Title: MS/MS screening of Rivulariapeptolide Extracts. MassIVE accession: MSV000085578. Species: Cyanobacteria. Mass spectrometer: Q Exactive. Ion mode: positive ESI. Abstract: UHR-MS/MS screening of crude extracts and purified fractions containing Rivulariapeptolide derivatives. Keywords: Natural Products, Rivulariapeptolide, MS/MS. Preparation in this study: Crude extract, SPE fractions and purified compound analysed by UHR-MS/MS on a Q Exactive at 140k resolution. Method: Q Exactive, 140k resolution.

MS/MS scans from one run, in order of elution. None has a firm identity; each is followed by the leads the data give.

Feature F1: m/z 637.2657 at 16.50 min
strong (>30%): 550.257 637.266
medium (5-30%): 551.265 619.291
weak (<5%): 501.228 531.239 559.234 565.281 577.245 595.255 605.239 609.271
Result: Tentative formulas, best first: C35H41O11+ (90% of fragment height). Losses from the precursor: C3H2O3 to 551.265.

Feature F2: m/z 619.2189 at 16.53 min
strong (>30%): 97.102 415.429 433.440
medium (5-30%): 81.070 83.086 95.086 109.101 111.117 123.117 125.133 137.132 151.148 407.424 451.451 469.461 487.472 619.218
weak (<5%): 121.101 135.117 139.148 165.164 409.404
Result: Low-mass fragments fit 151.148 C11H19+, 137.132 C10H17+, 125.133 C9H17+, 123.117 C9H15+, 111.117 C8H15+, 109.101 C8H13+, 97.102 C7H13+, 95.086 C7H11+, 83.086 C6H11+, 81.070 C6H9+.

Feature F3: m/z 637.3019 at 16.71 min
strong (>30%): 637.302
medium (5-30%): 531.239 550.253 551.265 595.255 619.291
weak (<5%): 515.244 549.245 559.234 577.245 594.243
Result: Ion C37H41N4O6+, likely [M+H]+ of C37H40N4O6; structure open. Class: Tetrapyrroles and derivatives.
Fragment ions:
m/z 531.239 C33H31N4O3+
m/z 551.265 C33H35N4O4+ (loss of C4H6O2)
m/z 559.234 C34H31N4O4+ (loss of C3H10O2)
m/z 577.245 C34H33N4O5+ (loss of C3H8O)
m/z 595.255 C34H35N4O6+ (loss of C3H6)
m/z 619.291 C37H39N4O5+ (loss of H2O)
m/z 637.302 C37H41N4O6+ precursor

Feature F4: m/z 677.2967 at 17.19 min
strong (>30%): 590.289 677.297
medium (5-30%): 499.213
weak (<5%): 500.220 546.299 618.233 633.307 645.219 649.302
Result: Tentative formulas, best first: C26H49N2O18+ (86% of fragment height).

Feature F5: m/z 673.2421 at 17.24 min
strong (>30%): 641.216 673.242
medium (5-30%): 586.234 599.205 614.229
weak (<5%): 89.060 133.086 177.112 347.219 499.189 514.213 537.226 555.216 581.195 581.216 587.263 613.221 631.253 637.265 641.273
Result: Losses from the precursor: CH4O to 641.216. Low-mass fragments fit 133.086 C6H13O3+, 89.060 C4H9O2+.

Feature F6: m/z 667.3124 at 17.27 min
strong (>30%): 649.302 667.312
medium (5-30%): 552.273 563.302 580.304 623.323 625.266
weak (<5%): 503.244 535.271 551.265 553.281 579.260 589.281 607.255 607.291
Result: Ion C38H43N4O7+, likely [M+H]+ of C38H42N4O7; structure open.
Fragment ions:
m/z 535.271 C33H35N4O3+
m/z 551.265 C33H35N4O4+
m/z 552.273 C33H36N4O4+•
m/z 579.260 C34H35N4O5+ (loss of C4H8O2)
m/z 589.281 C36H37N4O4+ (loss of C2H6O3)
m/z 607.255 C35H35N4O6+ (loss of C3H8O)
m/z 607.291 C36H39N4O5+ (loss of C2H4O2)
m/z 623.323 C37H43N4O5+ (loss of CO2)
m/z 625.266 C35H37N4O7+ (loss of C3H6)
m/z 649.302 C38H41N4O6+ (loss of H2O)
m/z 667.312 C38H43N4O7+ precursor

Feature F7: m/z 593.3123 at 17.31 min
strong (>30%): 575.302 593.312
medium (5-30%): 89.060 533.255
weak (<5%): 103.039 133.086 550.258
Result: Tentative formulas, best first: C35H45O8+ (83% of fragment height); C23H49N2O15+ (83% of fragment height). Assuming C35H45O8+: fragment formulas: 575.302 C35H43O7+, 533.255 C32H37O7+. Losses from the precursor: H2O to 575.302.

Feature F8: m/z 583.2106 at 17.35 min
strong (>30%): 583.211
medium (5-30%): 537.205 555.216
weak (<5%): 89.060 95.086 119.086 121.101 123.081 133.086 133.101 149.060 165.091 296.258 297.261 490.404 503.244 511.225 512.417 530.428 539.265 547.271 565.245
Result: Tentative formulas, best first: C33H32ClN4O4+ (66% of fragment height). Losses from the precursor: CO to 555.216, CH2O2 to 537.205. Low-mass fragments fit 133.086 C6H13O3+, 123.081 C8H11O+, 121.101 C9H13+, 89.060 C4H9O2+.

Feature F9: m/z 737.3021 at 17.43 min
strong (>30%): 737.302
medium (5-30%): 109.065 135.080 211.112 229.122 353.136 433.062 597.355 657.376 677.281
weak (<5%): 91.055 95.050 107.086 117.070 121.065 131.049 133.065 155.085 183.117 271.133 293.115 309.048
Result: Best ion formula, uncertain: C36H49O16+.
Fragment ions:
m/z 91.055 C7H7+
m/z 95.050 C6H7O+
m/z 107.086 C8H11+
m/z 109.065 C7H9O+
m/z 117.070 C9H9+
m/z 121.065 C8H9O+
m/z 131.049 C9H7O+
m/z 133.065 C9H9O+
m/z 135.080 C9H11O+
m/z 155.085 C12H11+
m/z 183.117 C14H15+
m/z 211.112 C15H15O+
m/z 229.122 C15H17O2+
m/z 271.133 C17H19O3+
m/z 433.062 C16H17O14+
m/z 677.281 C34H45O14+ (loss of C2H4O2)
m/z 737.302 C36H49O16+ precursor

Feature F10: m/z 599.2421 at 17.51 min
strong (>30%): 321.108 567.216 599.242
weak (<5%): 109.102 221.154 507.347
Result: Tentative formulas, best first: C31H39N2O8S+ (92% of fragment height). Losses from the precursor: CH4O to 567.216.

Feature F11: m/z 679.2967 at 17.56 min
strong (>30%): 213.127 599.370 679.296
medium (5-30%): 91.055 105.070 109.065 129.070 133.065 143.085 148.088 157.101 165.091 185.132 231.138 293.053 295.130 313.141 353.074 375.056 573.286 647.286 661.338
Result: Low-mass fragments fit 157.101 C12H13+, 143.085 C11H11+, 129.070 C10H9+, 109.065 C7H9O+, 105.070 C8H9+, 91.055 C7H7+. Often a marker: 91.055 (benzyl or tropylium); isomers are possible.

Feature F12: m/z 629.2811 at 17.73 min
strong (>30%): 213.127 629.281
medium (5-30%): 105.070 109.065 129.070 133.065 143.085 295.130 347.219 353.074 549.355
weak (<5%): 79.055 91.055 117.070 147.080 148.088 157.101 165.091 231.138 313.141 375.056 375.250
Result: Low-mass fragments fit 157.101 C12H13+, 143.085 C11H11+, 129.070 C10H9+, 117.070 C9H9+, 109.065 C7H9O+, 105.070 C8H9+, 91.055 C7H7+.

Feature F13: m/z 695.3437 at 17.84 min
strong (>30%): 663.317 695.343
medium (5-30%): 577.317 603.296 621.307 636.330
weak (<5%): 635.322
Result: Tentative formulas, best first: C39H51O11+ (100% of fragment height). Losses from the precursor: CH4O to 663.317.

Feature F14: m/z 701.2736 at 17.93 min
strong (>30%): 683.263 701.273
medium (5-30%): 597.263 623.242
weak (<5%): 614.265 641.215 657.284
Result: Tentative formulas, best first: C32H51ClNaO11S+ (100% of fragment height). Losses from the precursor: H2O to 683.263.

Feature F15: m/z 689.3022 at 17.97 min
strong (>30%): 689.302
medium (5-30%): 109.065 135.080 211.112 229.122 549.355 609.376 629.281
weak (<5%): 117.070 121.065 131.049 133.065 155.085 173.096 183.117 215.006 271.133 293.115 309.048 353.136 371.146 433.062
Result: Losses from the precursor: C2H4O2 to 629.281. Low-mass fragments fit 155.085 C12H11+, 135.080 C9H11O+, 121.065 C8H9O+, 117.070 C9H9+, 109.065 C7H9O+.

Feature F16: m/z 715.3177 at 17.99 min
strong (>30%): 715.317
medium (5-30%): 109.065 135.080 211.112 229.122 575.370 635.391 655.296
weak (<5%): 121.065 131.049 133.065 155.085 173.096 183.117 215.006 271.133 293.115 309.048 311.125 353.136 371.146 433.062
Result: Losses from the precursor: C2H4O2 to 655.296. Low-mass fragments fit 155.085 C12H11+, 135.080 C9H11O+, 121.065 C8H9O+, 109.065 C7H9O+.

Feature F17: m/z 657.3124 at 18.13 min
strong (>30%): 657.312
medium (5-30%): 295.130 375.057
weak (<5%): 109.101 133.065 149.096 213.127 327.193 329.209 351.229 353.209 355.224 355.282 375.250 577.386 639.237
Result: Low-mass fragments fit 149.096 C10H13O+, 109.101 C8H13+.

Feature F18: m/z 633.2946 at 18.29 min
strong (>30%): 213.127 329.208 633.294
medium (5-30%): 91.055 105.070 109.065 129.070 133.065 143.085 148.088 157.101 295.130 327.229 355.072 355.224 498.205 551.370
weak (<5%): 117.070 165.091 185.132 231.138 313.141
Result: Low-mass fragments fit 157.101 C12H13+, 143.085 C11H11+, 129.070 C10H9+, 117.070 C9H9+, 109.065 C7H9O+, 105.070 C8H9+, 91.055 C7H7+.

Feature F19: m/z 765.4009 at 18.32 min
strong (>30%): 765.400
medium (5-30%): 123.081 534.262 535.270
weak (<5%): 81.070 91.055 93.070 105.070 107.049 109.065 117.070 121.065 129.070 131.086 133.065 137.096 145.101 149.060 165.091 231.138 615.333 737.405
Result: Losses from the precursor: CO to 737.405. Low-mass fragments fit 165.091 C10H13O2+, 145.101 C11H13+, 137.096 C9H13O+, 131.086 C10H11+, 129.070 C10H9+, 123.081 C8H11O+, 121.065 C8H9O+, 117.070 C9H9+, 109.065 C7H9O+, 107.049 C7H7O+, 105.070 C8H9+, 93.070 C7H9+, 91.055 C7H7+.

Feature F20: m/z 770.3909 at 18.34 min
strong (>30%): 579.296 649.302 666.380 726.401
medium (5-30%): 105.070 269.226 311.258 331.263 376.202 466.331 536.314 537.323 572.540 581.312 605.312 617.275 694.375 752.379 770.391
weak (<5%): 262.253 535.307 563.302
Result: Losses from the precursor: CO2 to 726.401. Low-mass fragments fit 105.070 C8H9+.

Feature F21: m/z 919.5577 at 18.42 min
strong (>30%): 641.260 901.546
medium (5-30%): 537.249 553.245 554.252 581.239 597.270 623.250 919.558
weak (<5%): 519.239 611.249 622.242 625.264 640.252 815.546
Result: Best ion formula, uncertain: C55H75N4O8+. Class: Tetrapyrroles and derivatives.
Fragment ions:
m/z 553.245 C32H33N4O5+
m/z 554.252 C32H34N4O5+•
m/z 581.239 C33H33N4O6+
m/z 597.270 C34H37N4O6+
m/z 623.250 C35H35N4O7+
m/z 641.260 C35H37N4O8+
m/z 901.546 C55H73N4O7+ (loss of H2O)
m/z 919.558 C55H75N4O8+ precursor

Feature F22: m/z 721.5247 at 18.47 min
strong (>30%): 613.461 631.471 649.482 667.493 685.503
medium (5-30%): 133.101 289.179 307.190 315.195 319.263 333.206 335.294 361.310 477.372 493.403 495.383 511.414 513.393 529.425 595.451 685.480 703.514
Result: Best ion formula, uncertain: C42H73O9+.
Fragment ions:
m/z 133.101 C10H13+
m/z 289.179 C18H25O3+
m/z 307.190 C18H27O4+
m/z 315.195 C20H27O3+
m/z 319.263 C21H35O2+
m/z 333.206 C20H29O4+
m/z 335.294 C22H39O2+
m/z 361.310 C24H41O2+
m/z 511.414 C34H55O3+
m/z 513.393 C33H53O4+
m/z 529.425 C34H57O4+
m/z 631.471 C42H63O4+ (loss of H10O5)
m/z 649.482 C42H65O5+ (loss of H8O4)
m/z 667.493 C42H67O6+ (loss of 3 H2O)
m/z 685.503 C42H69O7+ (loss of 2 H2O)
m/z 703.514 C42H71O8+ (loss of H2O)
Ranked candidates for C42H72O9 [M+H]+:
Ushikulides B, CCC(O)CC1OC2(CCC1C)CC1OC(=O)C=CC(C)C(O)C(C)C(O)CC(O)C(C)CCCCCC=CC(CC(C)C)C(=O)CC(O2)C1C, p=0.14
not listed, p=0.86
